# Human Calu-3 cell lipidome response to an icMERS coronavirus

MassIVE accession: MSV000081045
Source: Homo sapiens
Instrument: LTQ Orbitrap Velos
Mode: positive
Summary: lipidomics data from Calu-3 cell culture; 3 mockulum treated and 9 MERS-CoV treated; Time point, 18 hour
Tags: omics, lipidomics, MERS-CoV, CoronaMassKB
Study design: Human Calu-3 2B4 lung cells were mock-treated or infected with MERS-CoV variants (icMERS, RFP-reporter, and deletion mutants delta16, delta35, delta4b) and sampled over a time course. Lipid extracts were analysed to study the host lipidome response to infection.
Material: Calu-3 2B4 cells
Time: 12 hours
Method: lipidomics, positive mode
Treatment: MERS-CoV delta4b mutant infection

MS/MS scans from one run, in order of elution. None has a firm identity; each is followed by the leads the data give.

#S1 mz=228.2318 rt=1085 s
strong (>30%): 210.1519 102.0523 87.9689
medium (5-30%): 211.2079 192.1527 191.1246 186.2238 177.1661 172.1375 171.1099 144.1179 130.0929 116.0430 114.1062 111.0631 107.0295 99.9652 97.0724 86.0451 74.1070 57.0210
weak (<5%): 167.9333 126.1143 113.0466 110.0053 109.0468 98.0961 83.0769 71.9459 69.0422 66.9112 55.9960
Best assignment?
Best ion formula, uncertain: C14H30NO+. This scan alone may not settle the call. Much of the strong signal is not assigned to this ion.

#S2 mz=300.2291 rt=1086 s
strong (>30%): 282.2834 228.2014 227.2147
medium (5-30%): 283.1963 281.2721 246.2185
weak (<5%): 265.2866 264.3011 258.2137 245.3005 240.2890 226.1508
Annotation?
Best ion formula, uncertain: C18H31NNaO+. This ion alone may not settle the call. Much of the strong signal is not assigned to this ion.

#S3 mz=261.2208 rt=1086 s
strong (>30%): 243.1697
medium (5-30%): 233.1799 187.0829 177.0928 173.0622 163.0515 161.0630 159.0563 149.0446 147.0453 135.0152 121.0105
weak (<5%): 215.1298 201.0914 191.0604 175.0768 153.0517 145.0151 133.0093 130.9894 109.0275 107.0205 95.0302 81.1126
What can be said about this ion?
Composition C18H29O+; not identified further. This scan alone may not settle the call. Much of the strong signal is not assigned to this ion.

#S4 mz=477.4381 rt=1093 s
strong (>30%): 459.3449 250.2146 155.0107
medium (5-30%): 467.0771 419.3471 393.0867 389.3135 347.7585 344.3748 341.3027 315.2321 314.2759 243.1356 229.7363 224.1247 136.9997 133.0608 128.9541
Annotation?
Best ion formula, uncertain: C28H58N2NaO2+. This ion alone may not settle the call.

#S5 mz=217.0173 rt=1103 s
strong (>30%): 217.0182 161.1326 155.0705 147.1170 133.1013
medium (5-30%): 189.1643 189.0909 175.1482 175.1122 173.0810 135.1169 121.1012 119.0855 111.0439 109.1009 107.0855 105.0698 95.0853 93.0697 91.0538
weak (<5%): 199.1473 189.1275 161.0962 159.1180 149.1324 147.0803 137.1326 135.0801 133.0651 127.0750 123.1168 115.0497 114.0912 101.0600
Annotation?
Fragments with one fitting formula: 111.0439 C6H7O2+, 93.0697 C7H9+, 91.0538 C7H7+. Formula: undetermined. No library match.

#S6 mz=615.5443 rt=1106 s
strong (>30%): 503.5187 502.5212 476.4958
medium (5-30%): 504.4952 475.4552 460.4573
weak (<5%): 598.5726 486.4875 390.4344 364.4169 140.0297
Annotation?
Formula candidates: C39H71N2O3+ (score 0.74, explains 57%). If right, neutral C39H70N2O3, [M+H]+. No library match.

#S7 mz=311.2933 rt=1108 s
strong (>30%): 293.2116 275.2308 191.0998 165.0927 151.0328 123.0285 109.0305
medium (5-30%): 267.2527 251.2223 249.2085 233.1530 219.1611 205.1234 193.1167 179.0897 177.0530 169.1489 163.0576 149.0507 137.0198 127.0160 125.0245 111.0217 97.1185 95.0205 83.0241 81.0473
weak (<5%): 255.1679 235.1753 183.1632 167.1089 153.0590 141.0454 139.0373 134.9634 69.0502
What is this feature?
Best ion formula, uncertain: C20H39O2+. Much of the strong signal is not assigned to this ion.

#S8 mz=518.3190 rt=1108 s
strong (>30%): 459.2482 [C21H41NaO7P+ (loss of C3H9N)] 104.1069 [C5H14NO+]
medium (5-30%): 518.3234 [precursor]
weak (<5%): 313.2738 146.9819
What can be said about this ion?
Likely the lipid LPC 16:0 (C24H50NO7P, [M+Na]+).

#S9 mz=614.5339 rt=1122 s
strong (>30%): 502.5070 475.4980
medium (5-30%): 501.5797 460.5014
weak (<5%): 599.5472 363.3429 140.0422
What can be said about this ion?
Reads as inorganic or metal-containing ion.

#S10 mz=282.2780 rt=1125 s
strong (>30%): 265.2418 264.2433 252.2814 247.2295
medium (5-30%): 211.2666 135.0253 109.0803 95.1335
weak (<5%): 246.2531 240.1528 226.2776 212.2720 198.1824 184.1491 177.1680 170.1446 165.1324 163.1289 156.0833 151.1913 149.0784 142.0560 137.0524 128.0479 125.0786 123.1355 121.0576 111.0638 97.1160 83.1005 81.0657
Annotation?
Best ion formula, uncertain: C18H36NO+.

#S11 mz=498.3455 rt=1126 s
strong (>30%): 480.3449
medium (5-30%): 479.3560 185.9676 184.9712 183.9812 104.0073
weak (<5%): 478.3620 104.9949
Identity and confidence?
Best ion formula, uncertain: C24H51NO7P+. The selected precursor is its M+2 isotope peak.

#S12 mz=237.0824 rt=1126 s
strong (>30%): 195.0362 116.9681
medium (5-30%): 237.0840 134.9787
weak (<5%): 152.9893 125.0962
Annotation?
Probably not a sample metabolite as such: calcium adduct ion, CaC8H21O3S+.

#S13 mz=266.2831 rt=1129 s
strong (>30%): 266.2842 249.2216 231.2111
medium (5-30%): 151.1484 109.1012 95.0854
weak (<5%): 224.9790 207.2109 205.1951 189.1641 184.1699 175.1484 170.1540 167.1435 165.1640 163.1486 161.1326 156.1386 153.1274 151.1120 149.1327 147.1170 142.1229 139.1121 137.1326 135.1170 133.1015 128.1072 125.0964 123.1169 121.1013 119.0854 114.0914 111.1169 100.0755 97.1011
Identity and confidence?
Best ion formula, uncertain: C18H36N+. This scan alone may not settle the call.

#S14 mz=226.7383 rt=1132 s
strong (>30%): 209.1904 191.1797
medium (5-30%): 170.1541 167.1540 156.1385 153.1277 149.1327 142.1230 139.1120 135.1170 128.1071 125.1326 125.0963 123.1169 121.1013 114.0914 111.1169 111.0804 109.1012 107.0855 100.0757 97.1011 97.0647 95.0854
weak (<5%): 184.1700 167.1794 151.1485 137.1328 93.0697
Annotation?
Formula: undetermined. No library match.

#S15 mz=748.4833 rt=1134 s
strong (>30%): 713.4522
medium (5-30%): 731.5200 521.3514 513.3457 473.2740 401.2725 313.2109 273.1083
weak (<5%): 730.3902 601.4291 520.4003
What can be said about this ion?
Best ion formula, uncertain: C38H70NO13+. This scan alone may not settle the call.

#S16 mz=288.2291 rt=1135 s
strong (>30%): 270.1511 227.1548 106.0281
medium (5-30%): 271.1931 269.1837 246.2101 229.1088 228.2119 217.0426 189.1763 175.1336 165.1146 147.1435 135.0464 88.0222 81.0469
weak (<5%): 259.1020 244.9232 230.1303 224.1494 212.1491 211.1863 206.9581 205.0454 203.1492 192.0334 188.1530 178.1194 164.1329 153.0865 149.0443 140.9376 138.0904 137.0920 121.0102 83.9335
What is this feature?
Best ion formula, uncertain: C17H31NNaO+. This ion alone may not settle the call. Much of the strong signal is not assigned to this ion.
